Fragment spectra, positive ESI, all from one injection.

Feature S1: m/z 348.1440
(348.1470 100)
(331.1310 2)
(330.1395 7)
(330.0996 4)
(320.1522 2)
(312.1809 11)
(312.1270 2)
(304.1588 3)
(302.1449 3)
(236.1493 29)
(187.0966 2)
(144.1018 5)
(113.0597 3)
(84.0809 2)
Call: Fragments with one fitting formula: 144.1018 C7H14NO2+, 113.0597 C6H9O2+, 84.0809 C5H10N+. It comes off at 2.3 min.

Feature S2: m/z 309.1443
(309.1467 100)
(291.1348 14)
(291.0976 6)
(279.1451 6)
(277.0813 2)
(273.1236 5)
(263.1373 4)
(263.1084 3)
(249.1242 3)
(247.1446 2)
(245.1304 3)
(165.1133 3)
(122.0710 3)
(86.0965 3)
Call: Losses from the precursor: H2O to 291.1348, 2 H2O to 273.1236, C2H4O2 to 249.1242. Fragments with one fitting formula: 165.1133 C8H13N4+, 122.0710 C6H8N3+, 86.0965 C5H12N+. It comes off at 2.4 min.

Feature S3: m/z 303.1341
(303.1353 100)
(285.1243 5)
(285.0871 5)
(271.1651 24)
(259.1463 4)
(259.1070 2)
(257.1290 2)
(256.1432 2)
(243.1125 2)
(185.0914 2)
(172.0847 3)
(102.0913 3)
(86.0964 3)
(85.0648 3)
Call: The ion is C16H19N2O4+. A better scan would help confirm this. It comes off at 2.3 min.

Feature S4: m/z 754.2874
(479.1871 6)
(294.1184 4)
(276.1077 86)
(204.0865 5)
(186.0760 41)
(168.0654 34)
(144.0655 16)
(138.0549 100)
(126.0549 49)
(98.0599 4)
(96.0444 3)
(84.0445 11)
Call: Tentatively CC(=O)NC1C(OC2C(CO)OC(O)C(NC(C)=O)C2OC(C)C(=O)O)OC(CO)C(OC2OC(CO)C(O)C(OC(C)C(=O)O)C2NC(C)=O)C1O or a related isomer (C30H49N3O20, [M+H-H2O]+). Class: Organooxygen compounds. It comes off at 2.4 min.
Peaks: 479.1871 C19H31N2O12+; 294.1184 C11H20NO8+; 276.1077 C11H18NO7+; 204.0865 C8H14NO5+; 186.0760 C8H12NO4+; 168.0654 C8H10NO3+; 144.0655 C6H10NO3+; 138.0549 C7H8NO2+; 126.0549 C6H8NO2+; 84.0445 C4H6NO+
Structure candidates for C30H49N3O20 [M+H-H2O]+, most likely first: CC(=O)NC1C(OC2C(CO)OC(O)C(NC(C)=O)C2OC(C)C(=O)O)OC(CO)C(OC2OC(CO)C(O)C(OC(C)C(=O)O)C2NC(C)=O)C1O: 0.23; none of these: 0.77

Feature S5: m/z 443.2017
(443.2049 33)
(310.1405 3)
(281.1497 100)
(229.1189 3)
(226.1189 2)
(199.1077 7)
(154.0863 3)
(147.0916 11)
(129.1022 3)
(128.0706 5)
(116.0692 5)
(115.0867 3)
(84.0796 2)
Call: Tentative composition C20H31N2O9+. It comes off at 2.4 min.
Peaks: 443.2049 C20H31N2O9+ precursor; 281.1497 C14H21N2O4+; 199.1077 C9H15N2O3+; 147.0916 C9H11N2+; 128.0706 C6H10NO2+

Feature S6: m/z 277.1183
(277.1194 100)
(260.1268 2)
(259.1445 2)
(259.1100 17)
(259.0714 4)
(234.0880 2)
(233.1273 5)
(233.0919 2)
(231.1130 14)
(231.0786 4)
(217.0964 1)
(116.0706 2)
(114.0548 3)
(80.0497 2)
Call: The ion is C14H17N2O4+. A better scan would help confirm this. It comes off at 2.3 min.

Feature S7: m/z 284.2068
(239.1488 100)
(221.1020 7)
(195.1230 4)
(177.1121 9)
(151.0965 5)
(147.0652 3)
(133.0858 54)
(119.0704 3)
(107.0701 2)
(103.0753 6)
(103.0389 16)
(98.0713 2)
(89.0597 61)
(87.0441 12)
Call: [M+NH4]+ of C12H26O6; best candidate, uncertain: 3,6,9,12,15-Pentaoxaheptadecan-1-ol, CCOCCOCCOCCOCCOCCO. Class: Organooxygen compounds. It comes off at 2.5 min.
Peaks: 239.1488 C10H23O6+ loss of C2H7N; 195.1230 C8H19O5+ loss of C4H11NO; 151.0965 C6H15O4+; 133.0858 C6H13O3+; 103.0753 C5H11O2+; 103.0389 C4H7O3+; 89.0597 C4H9O2+; 87.0441 C4H7O2+
Structure candidates for C12H26O6 [M+NH4]+, most likely first: 3,6,9,12,15-Pentaoxaheptadecan-1-ol, CCOCCOCCOCCOCCOCCO: 0.53; none of these: 0.47

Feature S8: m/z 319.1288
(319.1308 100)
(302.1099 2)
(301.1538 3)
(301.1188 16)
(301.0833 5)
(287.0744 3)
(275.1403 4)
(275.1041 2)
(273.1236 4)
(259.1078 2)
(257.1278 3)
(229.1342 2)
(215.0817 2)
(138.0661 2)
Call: Losses from the precursor: H2O to 301.1188, CH2O2 to 273.1236, C2H4O2 to 259.1078. Fragments with one fitting formula: 138.0661 C6H8N3O+. It comes off at 2.3 min.

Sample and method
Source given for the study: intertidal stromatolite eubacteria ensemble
Instrument: Q Exactive
Site: S10
Extract: methanol (100%)
Method: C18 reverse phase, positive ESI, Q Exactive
Material: pool water (dissolved organic matter)
Setting: stromatolite barrage pool
Data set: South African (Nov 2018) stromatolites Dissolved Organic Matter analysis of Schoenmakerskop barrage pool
